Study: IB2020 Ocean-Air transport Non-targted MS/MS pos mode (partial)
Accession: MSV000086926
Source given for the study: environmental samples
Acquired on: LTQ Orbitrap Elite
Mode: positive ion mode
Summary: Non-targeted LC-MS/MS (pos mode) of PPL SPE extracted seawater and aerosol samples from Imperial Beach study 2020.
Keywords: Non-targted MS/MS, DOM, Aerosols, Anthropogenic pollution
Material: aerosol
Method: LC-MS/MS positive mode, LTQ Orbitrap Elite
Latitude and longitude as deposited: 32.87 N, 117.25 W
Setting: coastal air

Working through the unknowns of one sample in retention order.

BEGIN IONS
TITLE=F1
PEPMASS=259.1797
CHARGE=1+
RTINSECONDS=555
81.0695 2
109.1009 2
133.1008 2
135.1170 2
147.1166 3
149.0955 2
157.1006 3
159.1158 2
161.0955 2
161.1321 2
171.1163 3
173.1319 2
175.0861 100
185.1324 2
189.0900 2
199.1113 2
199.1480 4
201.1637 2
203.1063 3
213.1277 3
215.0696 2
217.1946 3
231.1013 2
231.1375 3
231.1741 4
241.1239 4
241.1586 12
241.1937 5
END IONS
C16H23N2O+; most likely C16H22N2O as [M+H]+. No structure assigned.
Peak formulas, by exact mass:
  175.0861 C10H11N2O+ (loss of C6H12)
Possible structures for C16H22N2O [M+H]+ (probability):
  CCC(C)C(C)Nc1cc(OC)cc2cccnc12 (in silico): 16%
  N-hexan-2-yl-6-methoxyquinolin-8-amine, CCCCC(C)Nc1cc(OC)cc2cccnc12: 11%
  other: 73%

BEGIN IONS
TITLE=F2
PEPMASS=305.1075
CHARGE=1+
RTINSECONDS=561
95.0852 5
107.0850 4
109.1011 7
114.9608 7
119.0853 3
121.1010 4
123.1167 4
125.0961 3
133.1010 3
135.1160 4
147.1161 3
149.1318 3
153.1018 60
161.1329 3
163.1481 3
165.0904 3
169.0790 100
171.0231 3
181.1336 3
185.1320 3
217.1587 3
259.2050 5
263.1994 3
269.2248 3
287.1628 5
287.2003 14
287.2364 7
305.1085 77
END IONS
[M+H]+ of C12H21N2O3PS, probably diazinon, CCOP(=S)(OCC)Oc1cc(C)nc(C(C)C)n1. Class: Carboxylic acids and derivatives.
Peak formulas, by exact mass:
  95.0852 C7H11+
  109.1011 C8H13+ (loss of C4H9N2O3PS)
  114.9608 H4O3PS+ (loss of C12H18N2)
  123.1167 C9H15+ (loss of C3H7N2O3PS)
  135.1160 C10H15+ (loss of C2H7N2O3PS)
  169.0790 C8H13N2S+ (loss of C4H9O3P)
  305.1085 C12H22N2O3PS+ precursor
Possible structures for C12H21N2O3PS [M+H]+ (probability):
  diazinon, CCOP(=S)(OCC)Oc1cc(C)nc(C(C)C)n1: 87%
  other: 13%

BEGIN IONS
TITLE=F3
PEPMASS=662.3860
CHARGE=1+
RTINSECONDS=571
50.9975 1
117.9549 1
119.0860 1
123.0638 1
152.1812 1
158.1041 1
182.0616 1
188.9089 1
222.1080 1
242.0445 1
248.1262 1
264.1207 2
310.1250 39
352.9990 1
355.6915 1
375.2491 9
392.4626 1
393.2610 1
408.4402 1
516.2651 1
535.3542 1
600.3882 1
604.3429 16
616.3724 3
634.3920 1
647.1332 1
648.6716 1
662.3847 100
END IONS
C34H57NNaO10+; most likely C34H57NO10 as [M+Na]+. No structure assigned.
Peak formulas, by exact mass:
  264.1207 C12H19NNaO4+
  310.1250 C13H21NNaO6+
  375.2491 C21H36NaO4+
  604.3429 C31H51NNaO9+ (loss of C3H6O)
  662.3847 C34H57NNaO10+ precursor

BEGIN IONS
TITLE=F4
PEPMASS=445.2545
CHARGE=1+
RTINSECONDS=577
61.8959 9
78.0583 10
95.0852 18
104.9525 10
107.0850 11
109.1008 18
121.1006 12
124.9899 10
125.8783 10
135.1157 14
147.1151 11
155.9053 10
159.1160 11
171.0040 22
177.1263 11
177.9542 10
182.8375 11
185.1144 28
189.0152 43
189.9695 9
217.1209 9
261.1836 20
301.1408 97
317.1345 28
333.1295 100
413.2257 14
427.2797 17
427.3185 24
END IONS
Small ions: 159.1160 C12H15+, 121.1006 C9H13+, 109.1008 C8H13+, 107.0850 C8H11+, 95.0852 C7H11+.

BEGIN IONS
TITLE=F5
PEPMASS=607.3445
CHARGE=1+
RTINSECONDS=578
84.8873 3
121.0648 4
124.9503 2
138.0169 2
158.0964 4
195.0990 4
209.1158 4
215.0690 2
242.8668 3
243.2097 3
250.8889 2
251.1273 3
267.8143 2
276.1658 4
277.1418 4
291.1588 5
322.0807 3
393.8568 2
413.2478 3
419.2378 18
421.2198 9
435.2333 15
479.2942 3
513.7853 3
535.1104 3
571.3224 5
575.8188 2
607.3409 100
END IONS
Precursor loses 2 H2O to 571.3224. Small ions: 158.0964 C11H12N+, 121.0648 C8H9O+.

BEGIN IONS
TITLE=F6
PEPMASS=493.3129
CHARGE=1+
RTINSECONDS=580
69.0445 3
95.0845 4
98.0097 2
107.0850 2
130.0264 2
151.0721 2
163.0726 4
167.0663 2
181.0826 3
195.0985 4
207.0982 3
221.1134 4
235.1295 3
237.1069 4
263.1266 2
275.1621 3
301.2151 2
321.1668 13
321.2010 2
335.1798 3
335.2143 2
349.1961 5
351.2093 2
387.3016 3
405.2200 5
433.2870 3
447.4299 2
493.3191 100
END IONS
Small ions: 107.0850 C8H11+, 69.0445 C3H5N2+.

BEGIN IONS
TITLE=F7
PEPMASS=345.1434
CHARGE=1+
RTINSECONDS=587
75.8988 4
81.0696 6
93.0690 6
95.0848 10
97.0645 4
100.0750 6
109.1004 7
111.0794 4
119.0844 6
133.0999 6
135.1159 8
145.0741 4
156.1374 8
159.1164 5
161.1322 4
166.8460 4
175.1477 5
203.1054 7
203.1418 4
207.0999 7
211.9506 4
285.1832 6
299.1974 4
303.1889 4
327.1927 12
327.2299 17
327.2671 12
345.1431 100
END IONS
Small ions: 161.1322 C12H17+, 159.1164 C12H15+, 135.1159 C10H15+, 109.1004 C8H13+, 97.0645 C6H9O+, 95.0848 C7H11+, 93.0690 C7H9+, 81.0696 C6H9+.

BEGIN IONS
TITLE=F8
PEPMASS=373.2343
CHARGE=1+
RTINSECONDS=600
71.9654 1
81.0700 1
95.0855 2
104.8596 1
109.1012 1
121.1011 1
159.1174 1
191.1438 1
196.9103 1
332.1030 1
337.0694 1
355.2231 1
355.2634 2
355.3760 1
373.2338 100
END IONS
Ion formula probably C21H34NaO4+.

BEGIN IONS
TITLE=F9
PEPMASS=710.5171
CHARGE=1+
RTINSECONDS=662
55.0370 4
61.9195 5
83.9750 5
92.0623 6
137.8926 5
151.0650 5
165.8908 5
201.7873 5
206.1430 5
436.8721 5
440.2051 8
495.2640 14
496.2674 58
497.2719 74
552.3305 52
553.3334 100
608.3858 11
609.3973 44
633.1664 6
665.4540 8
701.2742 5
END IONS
Candidate ion formulas, none certain: C40H72NO9+ 0.23.

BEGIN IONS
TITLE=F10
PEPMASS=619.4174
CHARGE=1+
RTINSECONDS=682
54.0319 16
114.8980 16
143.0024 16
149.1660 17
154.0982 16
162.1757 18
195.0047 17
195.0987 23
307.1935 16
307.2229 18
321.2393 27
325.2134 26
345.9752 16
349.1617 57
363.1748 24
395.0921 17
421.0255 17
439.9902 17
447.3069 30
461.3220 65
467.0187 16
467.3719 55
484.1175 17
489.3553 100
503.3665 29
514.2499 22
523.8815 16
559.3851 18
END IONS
Ion formula probably C34H60NaO8+.
Peak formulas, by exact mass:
  195.0987 C9H16NaO3+
  307.2229 C17H32NaO3+
  321.2393 C18H34NaO3+
  325.2134 C20H30NaO2+
  349.1617 C17H26NaO6+
  447.3069 C25H44NaO5+ (loss of C9H16O3)
  461.3220 C26H46NaO5+ (loss of C8H14O3)
  467.3719 C28H51O5+ (loss of C6H9NaO3)

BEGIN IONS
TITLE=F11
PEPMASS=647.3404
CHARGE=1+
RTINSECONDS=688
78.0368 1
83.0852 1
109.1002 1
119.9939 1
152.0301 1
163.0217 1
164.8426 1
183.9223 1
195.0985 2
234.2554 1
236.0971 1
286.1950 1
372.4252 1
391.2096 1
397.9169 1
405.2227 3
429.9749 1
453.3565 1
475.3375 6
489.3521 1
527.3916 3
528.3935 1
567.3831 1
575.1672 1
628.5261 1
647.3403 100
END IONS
Precursor loses SO3 to 567.3831. Small ions: 109.1002 C8H13+, 83.0852 C6H11+.

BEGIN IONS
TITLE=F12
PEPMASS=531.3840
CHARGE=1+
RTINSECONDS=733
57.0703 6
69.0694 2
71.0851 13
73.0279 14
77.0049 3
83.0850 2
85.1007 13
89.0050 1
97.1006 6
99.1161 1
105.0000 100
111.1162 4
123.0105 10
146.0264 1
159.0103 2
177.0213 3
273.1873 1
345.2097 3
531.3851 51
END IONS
Small ions: 97.1006 C7H13+, 85.1007 C6H13+, 73.0279 C3H5O2+, 71.0851 C5H11+, 57.0703 C4H9+. Candidate ion formulas, none certain: C33H55O3S+ 0.11.

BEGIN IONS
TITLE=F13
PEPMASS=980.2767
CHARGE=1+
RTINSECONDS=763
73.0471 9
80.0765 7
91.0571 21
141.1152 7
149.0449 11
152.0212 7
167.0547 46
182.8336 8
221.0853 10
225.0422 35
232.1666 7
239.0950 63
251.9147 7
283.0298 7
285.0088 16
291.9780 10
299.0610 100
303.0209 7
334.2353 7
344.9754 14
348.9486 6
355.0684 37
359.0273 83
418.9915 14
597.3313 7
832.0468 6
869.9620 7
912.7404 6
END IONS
Likely siloxane background ion.

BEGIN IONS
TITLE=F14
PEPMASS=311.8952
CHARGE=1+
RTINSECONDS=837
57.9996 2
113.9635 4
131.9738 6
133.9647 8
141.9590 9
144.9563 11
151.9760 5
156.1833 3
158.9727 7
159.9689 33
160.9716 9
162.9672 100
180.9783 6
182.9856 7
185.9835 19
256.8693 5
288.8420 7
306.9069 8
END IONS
Likely inorganic or metal-containing ion.
